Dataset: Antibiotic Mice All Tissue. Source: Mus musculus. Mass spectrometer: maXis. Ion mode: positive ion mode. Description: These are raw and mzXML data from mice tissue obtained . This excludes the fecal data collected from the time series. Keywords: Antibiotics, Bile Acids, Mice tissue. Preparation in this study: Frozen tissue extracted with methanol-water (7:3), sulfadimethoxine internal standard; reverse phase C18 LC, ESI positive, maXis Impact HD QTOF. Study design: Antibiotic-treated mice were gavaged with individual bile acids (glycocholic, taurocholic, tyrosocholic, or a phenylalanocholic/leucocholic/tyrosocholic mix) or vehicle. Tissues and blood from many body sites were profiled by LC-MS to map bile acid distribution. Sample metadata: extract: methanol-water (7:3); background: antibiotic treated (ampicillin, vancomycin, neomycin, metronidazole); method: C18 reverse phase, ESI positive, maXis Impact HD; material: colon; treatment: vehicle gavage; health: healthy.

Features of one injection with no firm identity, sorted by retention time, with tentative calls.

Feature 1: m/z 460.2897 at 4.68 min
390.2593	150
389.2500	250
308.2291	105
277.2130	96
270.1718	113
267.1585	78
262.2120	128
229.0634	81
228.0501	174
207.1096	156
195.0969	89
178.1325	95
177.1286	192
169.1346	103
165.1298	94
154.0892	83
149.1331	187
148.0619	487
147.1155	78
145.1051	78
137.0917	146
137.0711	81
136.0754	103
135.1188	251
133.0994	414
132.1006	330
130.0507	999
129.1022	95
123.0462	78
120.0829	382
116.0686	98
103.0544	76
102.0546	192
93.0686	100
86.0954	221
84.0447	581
Tentative composition C23H42NO8+. This scan alone may not settle the call.

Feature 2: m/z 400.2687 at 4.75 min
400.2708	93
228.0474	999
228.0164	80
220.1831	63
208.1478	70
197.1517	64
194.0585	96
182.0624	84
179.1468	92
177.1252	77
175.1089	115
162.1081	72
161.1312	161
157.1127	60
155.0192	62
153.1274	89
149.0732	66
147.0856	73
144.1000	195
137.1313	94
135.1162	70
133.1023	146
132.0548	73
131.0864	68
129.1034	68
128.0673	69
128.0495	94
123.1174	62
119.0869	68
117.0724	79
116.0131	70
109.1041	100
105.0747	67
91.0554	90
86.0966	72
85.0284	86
Tentative composition C21H38NO6+. This scan alone may not settle the call. Some main peaks are unassigned, so the spectrum may be mixed.

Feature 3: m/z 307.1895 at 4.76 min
290.2109	96
263.0610	69
239.0621	63
215.1042	73
194.0941	53
191.1070	88 C12H15O2+
177.0454	69
173.1022	54
163.1090	104
152.0778	183
151.0756	999 C9H11O2+
149.0876	60
148.0495	92
147.0412	164
146.0340	62
145.0317	54
135.0822	67
123.0809	134 C8H11O+
123.0600	104
122.1121	81
122.0648	75
121.0720	53
121.0587	52
119.0499	99 C8H7O+
119.0205	59
117.0326	53 C8H5O+
112.1153	62
111.0840	71
110.1038	61
109.0609	79
107.0479	78
105.0735	59
103.0544	62 C8H7+
95.0840	79
95.0508	86
Tentative composition C18H27O4+.

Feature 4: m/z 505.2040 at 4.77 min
502.2792	42
364.1606	48
330.1761	140
329.1703	999 C18H26NaO4+
272.1753	40
237.1237	41 C15H18NaO+
223.1472	49 C17H19+
191.1080	62
183.1484	61
179.1015	41
173.0585	52 C11H9O2+
151.1118	54 C10H15O+
123.1001	44
116.0704	50
Tentative composition C24H34NaO10+.

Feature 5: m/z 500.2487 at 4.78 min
497.3136	44
363.1507	63
289.1835	142
271.1693	59 C18H23O2+
247.0900	63
192.1130	104
191.1077	378
177.0896	46
177.0516	40
175.0753	202 C11H11O2+
160.0728	54
159.1171	46 C12H15+
152.0793	89
151.1044	43
151.0743	999 C9H11O2+
148.0765	51
141.0182	166 C6H5O4+
135.0320	41
126.0223	51
113.0249	93
109.1054	70
Likely formula C24H34O10 ([M+NH4]+, ion C24H38NO10+). This scan alone may not settle the call.

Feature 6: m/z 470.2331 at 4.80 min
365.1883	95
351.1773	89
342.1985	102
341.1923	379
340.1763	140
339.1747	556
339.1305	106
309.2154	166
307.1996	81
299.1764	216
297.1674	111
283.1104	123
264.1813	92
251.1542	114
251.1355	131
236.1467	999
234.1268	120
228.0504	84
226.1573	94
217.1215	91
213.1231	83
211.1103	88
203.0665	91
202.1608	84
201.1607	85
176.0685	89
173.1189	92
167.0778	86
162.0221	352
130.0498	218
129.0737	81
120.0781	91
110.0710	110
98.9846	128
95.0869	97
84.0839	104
Low-mass fragments fit 130.0498 C5H8NO3+, 110.0710 C5H8N3+.

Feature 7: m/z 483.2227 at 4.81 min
348.2414	66
289.1086	51
283.2266	51 C17H31O3+
271.1836	55
269.2321	53
247.0909	67
221.1294	62
217.0870	122
215.1154	80
215.0677	64
205.1238	61
204.1337	50
201.1007	53
197.1234	66
192.1088	68
191.1052	284
189.1080	65
177.1275	92 C12H17O+
177.0930	54
177.0601	95
176.1426	49
175.1201	50
175.0766	82
159.1201	69
157.0390	59
152.0798	202
151.0751	999 C9H11O2+
139.0491	67
135.0812	61 C9H11O+
132.0844	56
131.0813	60
131.0505	61
124.9978	49
120.0794	61
110.0726	76
105.0723	67
Likely formula C24H34O10 ([M+H]+, ion C24H35O10+). This scan alone may not settle the call.

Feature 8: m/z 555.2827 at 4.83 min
553.2994	68
504.3120	55
503.2975	64
457.3293	87
395.2811	83
370.1945	68
331.0820	65 C17H15O7+
311.2133	64
275.1349	190 C10H19N4O5+
263.1421	215 C19H19O+
260.1468	57
247.1455	144
245.0976	59
241.0386	55
237.1364	55
232.1157	96
231.1117	789 C13H15N2O2+
213.0820	59 C4H13N4O6+
201.0904	63 C13H13O2+
188.0661	63 C6H10N3O4+
187.0871	95 C11H11N2O+
177.0528	110 C8H7N3O2+•
171.1128	57 C8H15N2O2+
171.0742	61
163.0553	76
162.0549	999 C9H8NO2+
159.0966	86
148.0035	62
144.0821	63
142.1065	57
135.0601	60
130.0642	124 C9H8N+
126.0221	87
120.0815	411 C8H10N+
116.0706	264 C5H10NO2+
93.0705	83 C7H9+
Likely formula C29H38N4O7 ([M+H]+, ion C29H39N4O7+).
Chance of each structure for C29H38N4O7 [M+H]+: CC(C)CC(N)C(=O)NC(C(=O)NC(Cc1ccccc1)C(=O)N1CCCC1C(=O)O)C(O)c1ccc(O)cc1 (in silico), p=14%; CC(C)CC(NC(=O)C(N)C(O)c1ccc(O)cc1)C(=O)NC(Cc1ccccc1)C(=O)N1CCCC1C(=O)O (in silico), p=3%; none of these, p=83%

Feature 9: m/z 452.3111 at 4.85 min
452.3157	434 C24H42N3O5+ (precursor)
407.3096	112
406.3059	262 C23H40N3O3+
405.3004	62
386.2059	61
386.0800	68
375.1583	58
356.2824	64
312.1414	112
262.2280	65 C16H28N3+
240.1852	65
236.1748	64 C13H22N3O+
225.1655	59
211.1134	104
206.1291	93 C11H16N3O+
196.1331	60 C11H18NO2+
183.1018	58 C10H15O3+
177.0554	75
174.0629	61
167.0660	93 C4H11N2O5+
165.0916	64 C10H13O2+
163.1118	62 C11H15O+
158.0758	73
157.0838	72
156.0778	346
151.0733	78
144.0938	72
130.0509	93
120.0783	98
117.0719	104
111.0554	110 C5H7N2O+
110.0712	999 C5H8N3+
97.0676	67
95.0806	101
95.0595	179 C5H7N2+
81.0711	63
Likely formula C24H41N3O5 ([M+H]+, ion C24H42N3O5+).
Chance of each structure for C24H41N3O5 [M+H]+: O=C(O)CCCCCCCCCCCCCCCCC(=O)NC(Cc1cnc[nH]1)C(=O)O (in silico), p=12%; none of these, p=88%

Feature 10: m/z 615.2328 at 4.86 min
440.1938	52
439.1856	195 C24H27N2O6+
422.1656	51
298.1064	46 C17H16NO4+
256.0621	44
247.1180	42
246.1124	98 C14H16NO3+
178.0542	94
177.0547	999 C10H9O3+
145.0278	149 C9H5O2+
120.0824	46
Tentative composition C34H35N2O9+.

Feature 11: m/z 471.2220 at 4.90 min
381.1709	83
342.1924	70
325.1930	79
301.1783	106 C19H25O3+
299.0364	85
297.1783	108
296.1854	87
295.1870	80
278.1766	230
277.1805	719 C17H25O3+
249.1786	91
245.0420	128
228.0452	183
227.0324	98
215.1434	70 C15H19O+
205.0986	71
201.0558	72
197.1366	101
189.0596	131
187.0749	73 C12H11O2+
177.0884	114
173.0621	74
163.0766	222
161.1332	70 C12H17+
149.0626	120
147.1164	75 C11H15+
147.0439	456 C9H7O2+
137.0664	105
133.0655	73 C9H9O+
124.0441	98
123.1147	116
123.0442	999 C7H7O2+
120.0780	92
110.0707	88
107.0844	142 C8H11+
91.0529	71
Tentative composition C23H35O10+. This scan alone may not settle the call.

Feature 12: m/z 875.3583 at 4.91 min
857.3469	61 C46H53N2O14+
682.3033	43
681.2946	171 C43H41N2O6+
594.2134	57 C35H32NO8+
593.1920	179 C34H29N2O8+
589.2496	48 C27H41O14+
566.2086	54 C23H36NO15+
565.2115	147 C24H37O15+
563.1870	57 C26H31N2O12+
439.1875	106 C24H27N2O6+
429.1489	41
417.1551	133 C22H25O8+
401.1635	84
387.2274	41 C22H31N2O4+
383.1444	43 C17H23N2O8+
330.1275	75 C25H16N+
292.1385	182
291.1335	893 C15H19N2O4+
265.1555	90
263.1357	43
260.1550	47
207.0634	50
191.0712	57
187.1065	43 C8H15N2O3+
178.0582	106
177.0546	999 C10H9O3+
177.0264	54
167.0705	102 C9H11O3+
145.0291	52 C9H5O2+
Tentative composition C46H55N2O15+.

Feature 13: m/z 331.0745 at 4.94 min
229.0500	245
228.0477	999 C13H10NOS+
195.0655	40 C10H11O4+
194.0624	77 C10H12NOS+
182.0649	142
167.0683	49
Tentative composition C16H15N2O4S+.

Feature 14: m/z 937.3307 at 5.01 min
899.9697	54
865.4399	56
761.2946	87
555.2653	52
518.1863	54 C22H32NO13+
503.1061	53
479.0947	53
477.1797	67
476.1757	360
475.1689	999
475.0832	57
466.1617	59
458.1744	63
420.2526	54 C27H34NO3+
401.2485	52
357.2606	54
321.1729	52
299.1398	379 C17H19N2O3+
299.0861	72
287.1364	82
278.9916	59
275.1382	58 C15H19N2O3+
263.1375	81 C14H19N2O3+
258.1046	52
249.1498	53
245.0660	52
244.1345	90
234.1224	93 C12H16N3O2+
215.1396	112 C10H19N2O3+
207.0627	93
204.1113	59
200.1324	60
197.0807	56 C10H13O4+
193.0890	103 C14H11N+•
183.1441	60
177.0580	71
[M+H]+ of C45H52N4O18; a weak lead is Bilirubin diglucuronide, C=CC1=C(C)C(=Cc2[nH]c(Cc3[nH]c(C=C4NC(=O)C(C)=C4C=C)c(C)c3CCC(=O)OC3OC(C(=O)O)C(O)C(O)C3O)c(CCC(=O)OC3OC(C(=O)O)C(O)C(O)C3O)c2C)NC1=O or something close to it.
Chance of each structure for C45H52N4O18 [M+H]+: Bilirubin diglucuronide, C=CC1=C(C)C(=Cc2[nH]c(Cc3[nH]c(C=C4NC(=O)C(C)=C4C=C)c(C)c3CCC(=O)OC3OC(C(=O)O)C(O)C(O)C3O)c(CCC(=O)OC3OC(C(=O)O)C(O)C(O)C3O)c2C)NC1=O, p=34%; C=CC1=C(C)C(=Cc2[nH]c(Cc3[nH]c(C=C4NC(=O)C(C)=C4C=C)c(C)c3CCC(=O)OC3C(O)C(O)OC(C(=O)O)C3O)c(CCC(=O)OC3C(O)C(O)OC(C(=O)O)C3O)c2C)NC1=O, p=3%; none of these, p=63%

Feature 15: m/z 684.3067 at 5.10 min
511.2996	77
510.2678	95
509.2776	151
508.2745	419 C23H42NO11+
359.2081	75
358.2005	490 C21H28NO4+
302.1424	126 C14H24NO4S+
299.1945	73
290.1472	128
276.1201	76
248.0956	112 C10H18NO4S+
245.1914	108
236.0900	74
234.0790	237 C9H16NO4S+
234.0449	80 C4H12NO10+
233.1843	94
229.1207	91
222.0751	167 C11H12NO4+
219.1414	119 C11H23O2S+
217.0842	126
215.1781	99 C16H23+
208.0662	93
205.1231	170
201.1305	95 C11H21OS+
192.1051	123
191.1041	388
177.1277	120 C12H17O+
177.0911	93 C11H13O2+
177.0622	113
175.0760	327 C11H11O2+
152.0792	115
151.0741	999 C9H11O2+
149.1323	136 C11H17+
136.0729	73
129.0997	82
126.0217	329 C2H8NO3S+
Tentative composition C33H50NO12S+.
Chance of each structure for C33H49NO12S [M+H]+: CC(=CCCC1(C)CCc2cc(OC3OC(C(=O)O)C(O)C(O)C3O)c(C)c(C)c2O1)CCC=C(C)CCC(=O)NCCS(=O)(=O)O (in silico), p=14%; none of these, p=86%

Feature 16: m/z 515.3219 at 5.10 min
340.2856	59 C20H38NO3+
322.2179	50
288.1771	56
288.1455	44
287.1768	111
260.1823	161
259.1784	999
231.1916	62
229.1604	59
215.1030	52 C9H15N2O4+
201.1284	46
186.0959	43
182.1017	41 C6H16NO5+
147.1194	47
146.0964	360 C10H12N+
136.0792	87
136.0562	46
128.0689	48
116.0711	89 C5H10NO2+
113.1163	48
112.1113	352 C7H14N+
110.0676	42
Tentative composition C28H43N4O5+.
Chance of each structure for C28H42N4O5 [M+H]+: CC(C)CC1NCCN(C(Cc2ccccc2)C(=O)N2CCC(CC(N)=O)C2C(=O)OC(C)(C)C)C1=O, p=20%; none of these, p=80%
